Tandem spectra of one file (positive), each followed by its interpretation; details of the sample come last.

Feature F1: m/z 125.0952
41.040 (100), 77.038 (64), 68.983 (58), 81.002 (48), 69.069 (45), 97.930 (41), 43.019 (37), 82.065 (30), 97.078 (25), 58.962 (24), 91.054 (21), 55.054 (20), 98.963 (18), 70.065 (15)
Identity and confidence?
Low-mass fragments fit 82.065 C5H8N+, 70.065 C4H8N+, 69.069 C5H9+, 55.054 C4H7+, 41.040 C3H5+. Possible markers: 70.065 (proline immonium). No confident formula. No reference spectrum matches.

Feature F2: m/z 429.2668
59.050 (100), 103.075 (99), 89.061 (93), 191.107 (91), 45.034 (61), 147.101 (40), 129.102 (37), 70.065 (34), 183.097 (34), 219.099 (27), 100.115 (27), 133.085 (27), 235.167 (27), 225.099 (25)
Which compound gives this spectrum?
Low-mass fragments fit 70.065 C4H8N+, 59.050 C3H7O+, 45.034 C2H5O+. Possible markers: 70.065 (proline immonium). No confident formula. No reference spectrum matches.

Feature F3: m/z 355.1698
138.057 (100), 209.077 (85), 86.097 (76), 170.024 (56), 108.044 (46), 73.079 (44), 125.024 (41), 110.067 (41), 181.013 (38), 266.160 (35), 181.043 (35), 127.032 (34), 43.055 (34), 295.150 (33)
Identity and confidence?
Losses from the precursor: C2H4O2 to 295.150. Low-mass fragments fit 86.097 C5H12N+, 43.055 C3H7+. Possible markers: 86.097 (leucine or isoleucine immonium). No confident formula. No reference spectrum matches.

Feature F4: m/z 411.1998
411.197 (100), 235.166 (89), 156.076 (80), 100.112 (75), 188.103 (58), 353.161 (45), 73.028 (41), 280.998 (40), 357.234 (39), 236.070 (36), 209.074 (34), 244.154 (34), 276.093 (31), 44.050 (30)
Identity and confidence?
Losses from the precursor: C6H8O6 to 235.166. Low-mass fragments fit 156.076 C6H10N3O2+, 100.112 C6H14N+, 73.028 C3H5O2+, 44.050 C2H6N+. No confident formula. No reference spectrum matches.

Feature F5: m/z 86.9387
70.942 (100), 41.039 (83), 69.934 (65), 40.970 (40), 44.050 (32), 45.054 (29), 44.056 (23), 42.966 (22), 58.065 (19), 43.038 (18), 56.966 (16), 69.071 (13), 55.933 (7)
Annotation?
No confident formula. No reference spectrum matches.

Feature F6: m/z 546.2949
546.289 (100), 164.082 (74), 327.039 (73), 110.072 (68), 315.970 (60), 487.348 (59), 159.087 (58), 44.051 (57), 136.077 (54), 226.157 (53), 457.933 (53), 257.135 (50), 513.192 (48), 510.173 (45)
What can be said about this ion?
No confident formula. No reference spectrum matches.

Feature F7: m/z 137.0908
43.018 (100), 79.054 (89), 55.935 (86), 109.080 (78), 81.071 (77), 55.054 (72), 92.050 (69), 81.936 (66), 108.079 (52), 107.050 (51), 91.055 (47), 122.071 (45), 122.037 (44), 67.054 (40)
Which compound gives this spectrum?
No confident formula. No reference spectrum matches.

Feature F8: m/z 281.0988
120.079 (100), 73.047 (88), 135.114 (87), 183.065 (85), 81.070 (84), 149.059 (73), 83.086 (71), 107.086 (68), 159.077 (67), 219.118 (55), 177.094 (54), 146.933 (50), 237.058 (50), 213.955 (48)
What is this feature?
Low-mass fragments fit 107.086 C8H11+, 83.086 C6H11+, 81.070 C6H9+. No confident formula. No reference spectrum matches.

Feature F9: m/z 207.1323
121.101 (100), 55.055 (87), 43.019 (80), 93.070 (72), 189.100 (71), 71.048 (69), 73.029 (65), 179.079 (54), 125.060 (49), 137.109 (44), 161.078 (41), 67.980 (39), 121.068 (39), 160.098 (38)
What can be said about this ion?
No confident formula. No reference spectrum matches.

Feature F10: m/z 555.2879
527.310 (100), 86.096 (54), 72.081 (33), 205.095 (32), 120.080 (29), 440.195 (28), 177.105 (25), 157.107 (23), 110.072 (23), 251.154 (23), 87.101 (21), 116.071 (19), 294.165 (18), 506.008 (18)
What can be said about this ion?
Low-mass fragments fit 116.071 C5H10NO2+, 86.096 C5H12N+, 72.081 C4H10N+. Possible markers: 86.096 (leucine or isoleucine immonium). No confident formula. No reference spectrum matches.

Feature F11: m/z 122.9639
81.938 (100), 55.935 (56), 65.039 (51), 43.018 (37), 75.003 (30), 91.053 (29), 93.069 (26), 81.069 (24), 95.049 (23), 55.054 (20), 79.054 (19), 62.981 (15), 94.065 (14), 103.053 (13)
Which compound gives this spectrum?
No confident formula. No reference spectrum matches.

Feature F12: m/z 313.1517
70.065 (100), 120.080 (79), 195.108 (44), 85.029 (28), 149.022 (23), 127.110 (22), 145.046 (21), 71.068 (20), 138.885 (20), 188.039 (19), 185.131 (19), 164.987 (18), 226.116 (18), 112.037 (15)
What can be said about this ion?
Low-mass fragments fit 120.080 C8H10N+, 85.029 C4H5O2+, 70.065 C4H8N+. Possible markers: 120.080 (phenylalanine immonium), 70.065 (proline immonium). No confident formula. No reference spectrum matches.

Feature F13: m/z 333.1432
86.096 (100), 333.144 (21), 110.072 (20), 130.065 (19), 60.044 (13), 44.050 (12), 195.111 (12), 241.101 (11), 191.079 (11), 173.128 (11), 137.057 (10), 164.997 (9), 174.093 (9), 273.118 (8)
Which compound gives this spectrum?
Losses from the precursor: C8H13NO5 to 130.065. Low-mass fragments fit 130.065 C9H8N+, 86.096 C5H12N+, 60.044 C2H6NO+, 44.050 C2H6N+. Possible markers: 130.065 (indole methylene), 86.096 (leucine or isoleucine immonium). No confident formula. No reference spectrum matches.

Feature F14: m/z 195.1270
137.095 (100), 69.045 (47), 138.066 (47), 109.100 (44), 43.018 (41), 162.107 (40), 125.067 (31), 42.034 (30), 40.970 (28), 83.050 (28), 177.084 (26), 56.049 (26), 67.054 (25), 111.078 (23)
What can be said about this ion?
No confident formula. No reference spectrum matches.

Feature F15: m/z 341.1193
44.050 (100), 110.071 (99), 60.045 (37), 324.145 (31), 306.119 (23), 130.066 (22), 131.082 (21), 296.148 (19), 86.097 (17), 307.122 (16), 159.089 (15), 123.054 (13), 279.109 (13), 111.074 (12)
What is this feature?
Low-mass fragments fit 86.097 C5H12N+, 60.045 C2H6NO+, 44.050 C2H6N+. Possible markers: 86.097 (leucine or isoleucine immonium). No confident formula. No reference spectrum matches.

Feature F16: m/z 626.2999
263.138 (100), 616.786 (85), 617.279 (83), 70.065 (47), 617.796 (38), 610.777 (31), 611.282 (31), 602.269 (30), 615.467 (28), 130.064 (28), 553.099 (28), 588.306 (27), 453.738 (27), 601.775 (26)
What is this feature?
Low-mass fragments fit 70.065 C4H8N+. Possible markers: 70.065 (proline immonium). No confident formula. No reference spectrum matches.

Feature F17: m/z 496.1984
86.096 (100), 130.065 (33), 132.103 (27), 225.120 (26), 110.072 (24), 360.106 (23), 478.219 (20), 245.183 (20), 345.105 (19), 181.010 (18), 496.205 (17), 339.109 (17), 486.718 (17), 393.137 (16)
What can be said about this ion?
Low-mass fragments fit 132.103 C6H14NO2+, 130.065 C9H8N+, 86.096 C5H12N+. Possible markers: 130.065 (indole methylene), 86.096 (leucine or isoleucine immonium). No confident formula. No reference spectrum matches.

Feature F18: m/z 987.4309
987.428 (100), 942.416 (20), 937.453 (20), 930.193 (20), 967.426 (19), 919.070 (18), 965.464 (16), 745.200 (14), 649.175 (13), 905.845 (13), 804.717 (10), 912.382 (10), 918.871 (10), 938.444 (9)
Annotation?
Losses from the precursor: HF to 967.426. No confident formula. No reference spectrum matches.

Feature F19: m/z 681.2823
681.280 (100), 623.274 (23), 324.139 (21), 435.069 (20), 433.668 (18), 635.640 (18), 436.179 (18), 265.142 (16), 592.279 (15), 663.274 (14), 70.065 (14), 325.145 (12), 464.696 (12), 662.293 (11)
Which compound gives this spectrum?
Losses from the precursor: H2O to 663.274. Low-mass fragments fit 70.065 C4H8N+. Possible markers: 70.065 (proline immonium). Ranked ion formulas (unconfirmed): C27H45N4O16+ (67% of fragment height); C39H41N2O9+ (67% of fragment height). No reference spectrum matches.

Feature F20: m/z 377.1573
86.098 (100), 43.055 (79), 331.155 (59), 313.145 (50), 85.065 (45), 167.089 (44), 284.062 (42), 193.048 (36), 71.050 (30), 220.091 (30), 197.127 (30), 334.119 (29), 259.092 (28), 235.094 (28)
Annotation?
Low-mass fragments fit 86.098 C5H12N+, 71.050 C4H7O+, 43.055 C3H7+. Possible markers: 86.098 (leucine or isoleucine immonium). No confident formula. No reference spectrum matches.

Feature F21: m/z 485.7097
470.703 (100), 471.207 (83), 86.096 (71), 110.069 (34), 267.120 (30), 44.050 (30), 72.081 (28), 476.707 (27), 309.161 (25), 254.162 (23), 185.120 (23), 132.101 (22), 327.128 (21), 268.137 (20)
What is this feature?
Low-mass fragments fit 86.096 C5H12N+, 72.081 C4H10N+, 44.050 C2H6N+. Possible markers: 86.096 (leucine or isoleucine immonium). No confident formula. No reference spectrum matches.

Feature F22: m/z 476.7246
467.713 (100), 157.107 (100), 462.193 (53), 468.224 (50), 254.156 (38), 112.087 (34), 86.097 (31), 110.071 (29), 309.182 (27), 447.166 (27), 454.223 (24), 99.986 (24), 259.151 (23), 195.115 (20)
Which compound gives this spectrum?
Low-mass fragments fit 86.097 C5H12N+. Possible markers: 86.097 (leucine or isoleucine immonium). No confident formula. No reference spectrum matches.

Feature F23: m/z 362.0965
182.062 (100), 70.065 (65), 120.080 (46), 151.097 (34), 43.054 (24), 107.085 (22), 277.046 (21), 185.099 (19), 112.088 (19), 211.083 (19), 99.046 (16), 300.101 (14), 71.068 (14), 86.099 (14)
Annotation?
Low-mass fragments fit 107.085 C8H11+, 70.065 C4H8N+, 43.054 C3H7+. Possible markers: 70.065 (proline immonium). No confident formula. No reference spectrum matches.

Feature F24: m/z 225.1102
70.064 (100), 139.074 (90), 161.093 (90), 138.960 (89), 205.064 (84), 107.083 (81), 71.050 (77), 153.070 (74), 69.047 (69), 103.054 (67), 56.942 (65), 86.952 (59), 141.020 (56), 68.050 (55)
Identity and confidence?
Losses from the precursor: CH2O2 + H2O to 161.093. Low-mass fragments fit 103.054 C8H7+, 71.050 C4H7O+, 70.064 C4H8N+, 68.050 C4H6N+. Possible markers: 70.064 (proline immonium). No confident formula. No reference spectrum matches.

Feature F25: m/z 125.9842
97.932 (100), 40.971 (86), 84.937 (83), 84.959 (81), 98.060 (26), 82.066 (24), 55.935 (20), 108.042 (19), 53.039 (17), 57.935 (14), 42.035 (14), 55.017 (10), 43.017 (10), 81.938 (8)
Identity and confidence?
No confident formula. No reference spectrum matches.

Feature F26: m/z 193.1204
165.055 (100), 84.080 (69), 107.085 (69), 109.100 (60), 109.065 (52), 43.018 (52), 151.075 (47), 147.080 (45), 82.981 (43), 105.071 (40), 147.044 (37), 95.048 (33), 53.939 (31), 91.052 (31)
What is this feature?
Low-mass fragments fit 107.085 C8H11+, 84.080 C5H10N+, 43.018 C2H3O+. Possible markers: 84.080 (lysine or pipecolate immonium). No confident formula. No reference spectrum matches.

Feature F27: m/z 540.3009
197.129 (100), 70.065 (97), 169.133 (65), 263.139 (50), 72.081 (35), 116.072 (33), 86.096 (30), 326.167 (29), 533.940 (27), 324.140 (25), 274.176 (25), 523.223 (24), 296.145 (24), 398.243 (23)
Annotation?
Tentative composition C25H42N5O8+. Confidence 0.54.
Assigned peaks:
  m/z 70.065 C4H8N+
  m/z 72.081 C4H10N+
  m/z 86.096 C5H12N+
  m/z 169.133 C9H17N2O+
  m/z 197.129 C10H17N2O2+
  m/z 263.139 C14H19N2O3+
  m/z 274.176 C12H24N3O4+
  m/z 324.140 C11H22N3O8+
  m/z 326.167 C10H24N5O7+
  m/z 398.243 C23H32N3O3+

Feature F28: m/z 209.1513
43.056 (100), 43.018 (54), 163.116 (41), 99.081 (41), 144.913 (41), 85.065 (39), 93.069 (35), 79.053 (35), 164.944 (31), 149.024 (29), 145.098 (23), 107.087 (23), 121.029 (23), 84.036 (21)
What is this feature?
Low-mass fragments fit 99.081 C6H11O+, 85.065 C5H9O+, 43.018 C2H3O+. No confident formula. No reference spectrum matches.

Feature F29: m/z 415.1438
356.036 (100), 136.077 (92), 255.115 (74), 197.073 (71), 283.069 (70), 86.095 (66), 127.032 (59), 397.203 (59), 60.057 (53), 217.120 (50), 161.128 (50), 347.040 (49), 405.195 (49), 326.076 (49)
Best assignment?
Low-mass fragments fit 86.095 C5H12N+. Possible markers: 86.095 (leucine or isoleucine immonium). No confident formula. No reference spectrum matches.

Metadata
Organism or sample type: Homo sapiens
Mass spectrometer: 6545 Q-TOF LC/MS
Project: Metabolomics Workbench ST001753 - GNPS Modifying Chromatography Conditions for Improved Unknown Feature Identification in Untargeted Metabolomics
Tags: GNPS
